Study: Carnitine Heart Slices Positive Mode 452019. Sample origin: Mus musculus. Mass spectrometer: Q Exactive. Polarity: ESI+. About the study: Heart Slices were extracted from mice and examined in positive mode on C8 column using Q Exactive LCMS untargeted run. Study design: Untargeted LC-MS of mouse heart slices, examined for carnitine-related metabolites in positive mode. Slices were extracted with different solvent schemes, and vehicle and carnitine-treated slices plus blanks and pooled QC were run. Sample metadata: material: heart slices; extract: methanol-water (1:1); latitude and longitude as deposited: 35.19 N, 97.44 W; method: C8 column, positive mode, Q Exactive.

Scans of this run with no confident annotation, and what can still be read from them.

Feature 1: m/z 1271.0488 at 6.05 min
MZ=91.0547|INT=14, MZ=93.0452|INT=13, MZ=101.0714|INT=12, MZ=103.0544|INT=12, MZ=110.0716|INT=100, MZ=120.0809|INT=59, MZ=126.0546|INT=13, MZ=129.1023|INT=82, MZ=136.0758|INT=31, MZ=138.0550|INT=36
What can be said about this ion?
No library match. Formula: undetermined. By mass alone: 120.0809 C8H10N+, 103.0544 C8H7+, 101.0714 C4H9N2O+, 93.0452 C5H5N2+, 91.0547 C7H7+. Often a marker: 120.0809 (phenylalanine immonium); isomers are possible.

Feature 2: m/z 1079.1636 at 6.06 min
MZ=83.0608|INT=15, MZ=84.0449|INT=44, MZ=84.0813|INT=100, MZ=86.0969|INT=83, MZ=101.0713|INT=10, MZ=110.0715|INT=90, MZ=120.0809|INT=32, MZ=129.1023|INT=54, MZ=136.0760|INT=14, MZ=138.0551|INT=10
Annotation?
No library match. Formula: undetermined. By mass alone: 120.0809 C8H10N+, 110.0715 C5H8N3+, 101.0713 C4H9N2O+, 86.0969 C5H12N+, 84.0813 C5H10N+, 84.0449 C4H6NO+, 83.0608 C4H7N2+. Often a marker: 120.0809 (phenylalanine immonium), 110.0715 (histidine immonium), 86.0969 (leucine or isoleucine immonium); isomers are possible.

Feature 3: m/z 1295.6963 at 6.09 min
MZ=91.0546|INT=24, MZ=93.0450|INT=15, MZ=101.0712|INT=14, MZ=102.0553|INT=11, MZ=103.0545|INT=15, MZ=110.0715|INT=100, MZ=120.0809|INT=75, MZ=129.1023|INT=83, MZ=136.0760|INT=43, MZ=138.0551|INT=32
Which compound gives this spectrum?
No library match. Formula: undetermined. By mass alone: 120.0809 C8H10N+, 110.0715 C5H8N3+, 103.0545 C8H7+, 102.0553 C4H8NO2+, 101.0712 C4H9N2O+, 93.0450 C5H5N2+, 91.0546 C7H7+. Often a marker: 120.0809 (phenylalanine immonium), 110.0715 (histidine immonium), 91.0546 (benzyl or tropylium); isomers are possible.
